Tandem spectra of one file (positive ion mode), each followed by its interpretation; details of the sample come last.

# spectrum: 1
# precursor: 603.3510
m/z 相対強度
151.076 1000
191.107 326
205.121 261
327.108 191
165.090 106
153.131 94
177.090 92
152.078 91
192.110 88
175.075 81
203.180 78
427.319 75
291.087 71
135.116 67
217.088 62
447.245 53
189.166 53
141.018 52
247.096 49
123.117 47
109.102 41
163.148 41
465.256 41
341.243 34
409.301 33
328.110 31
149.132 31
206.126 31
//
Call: Ion formula probably C34H51O9+. (p = 0.89). Elutes at 355 s.
Peak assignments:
  m/z 109.102 C8H13+
  m/z 123.117 C9H15+
  m/z 135.116 C10H15+
  m/z 141.018 C6H5O4+
  m/z 151.076 C9H11O2+
  m/z 163.148 C12H19+
  m/z 165.090 C10H13O2+
  m/z 175.075 C11H11O2+
  m/z 177.090 C11H13O2+
  m/z 191.107 C12H15O2+
  m/z 203.180 C15H23+
  m/z 205.121 C13H17O2+
  m/z 247.096 C14H15O4+
  m/z 291.087 C15H15O6+
  m/z 327.108 C15H19O8+
  m/z 427.319 C28H43O3+

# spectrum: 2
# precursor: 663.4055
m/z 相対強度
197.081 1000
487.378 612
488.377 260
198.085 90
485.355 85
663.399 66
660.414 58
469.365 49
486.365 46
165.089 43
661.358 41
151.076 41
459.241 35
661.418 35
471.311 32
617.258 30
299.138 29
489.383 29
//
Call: Likely formula C35H60O10 ([M+Na]+, ion C35H60NaO10+). Likely class: Steroids and steroid derivatives. This scan alone may not settle the call. (p = 0.76). Elutes at 366 s.
Peak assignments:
  m/z 151.076 C9H11O2+
  m/z 165.089 C8H14NaO2+
  m/z 197.081 C10H13O4+

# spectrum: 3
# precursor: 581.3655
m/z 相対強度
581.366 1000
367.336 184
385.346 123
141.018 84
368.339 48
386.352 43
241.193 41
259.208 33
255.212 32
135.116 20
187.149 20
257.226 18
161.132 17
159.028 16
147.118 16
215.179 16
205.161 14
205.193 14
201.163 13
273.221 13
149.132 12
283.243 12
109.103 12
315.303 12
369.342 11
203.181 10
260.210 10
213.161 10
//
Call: Low-mass fragments fit 149.132 C11H17+, 135.116 C10H15+. Elutes at 405 s.

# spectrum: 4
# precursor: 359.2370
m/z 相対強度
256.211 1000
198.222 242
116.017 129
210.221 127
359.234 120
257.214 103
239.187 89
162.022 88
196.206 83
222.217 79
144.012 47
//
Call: Ion formula probably C18H35N2O3S+. This scan alone may not settle the call. Elutes at 406 s.

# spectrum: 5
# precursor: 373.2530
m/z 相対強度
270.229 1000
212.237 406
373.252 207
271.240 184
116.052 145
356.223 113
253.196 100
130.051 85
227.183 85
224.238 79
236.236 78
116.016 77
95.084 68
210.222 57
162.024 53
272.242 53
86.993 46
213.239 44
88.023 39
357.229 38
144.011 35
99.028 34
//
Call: Ion formula probably C19H37N2O3S+. Likely class: Carboxylic acids and derivatives. (p = 0.77). Elutes at 429 s.
Peak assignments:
  m/z 116.016 C4H6NOS+
  m/z 116.052 C5H10NS+
  m/z 130.051 C5H8NO3+
  m/z 210.222 C14H28N+
  m/z 212.237 C14H30N+
  m/z 224.238 C15H30N+
  m/z 227.183 C14H27S+
  m/z 236.236 C16H30N+
  m/z 356.223 C19H34NO3S+ (NH3 lost)
  m/z 373.252 C19H37N2O3S+ (precursor)
Structure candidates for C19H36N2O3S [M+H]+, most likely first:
  CCCCCCCCCCCCCC1NC(C(=O)NCC(=O)O)CS1 (in silico) (17%)
  none of these (83%)

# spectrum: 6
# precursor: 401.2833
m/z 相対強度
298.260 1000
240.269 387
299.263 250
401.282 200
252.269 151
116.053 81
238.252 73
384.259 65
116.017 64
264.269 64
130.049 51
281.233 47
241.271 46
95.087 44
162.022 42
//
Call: Likely formula C21H40N2O3S ([M+H]+, ion C21H41N2O3S+). Likely class: Carboxylic acids and derivatives. (p = 0.82). Elutes at 475 s.
Peak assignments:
  m/z 116.017 C4H6NOS+
  m/z 116.053 C5H10NS+
  m/z 130.049 C5H8NO3+
  m/z 162.022 C5H8NO3S+
  m/z 238.252 C16H32N+
  m/z 240.269 C16H34N+
  m/z 252.269 C17H34N+
  m/z 264.269 C18H34N+
  m/z 384.259 C21H38NO3S+ (NH3 lost)
  m/z 401.282 C21H41N2O3S+ (precursor)
Structure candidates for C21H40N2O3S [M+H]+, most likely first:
  CCCCCCCCCCCCCCCC1NC(C(=O)NCC(=O)O)CS1 (in silico) (18%)
  none of these (82%)

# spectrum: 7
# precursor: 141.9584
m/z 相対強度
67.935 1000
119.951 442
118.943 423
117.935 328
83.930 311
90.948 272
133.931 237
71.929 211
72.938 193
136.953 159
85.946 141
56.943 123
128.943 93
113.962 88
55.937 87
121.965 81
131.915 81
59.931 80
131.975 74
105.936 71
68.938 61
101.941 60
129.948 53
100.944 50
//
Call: Likely inorganic or metal-containing ion. (p = 0.80). Elutes at 743 s.

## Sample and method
Species: Mus musculus
Mass spectrometer: impact
Method: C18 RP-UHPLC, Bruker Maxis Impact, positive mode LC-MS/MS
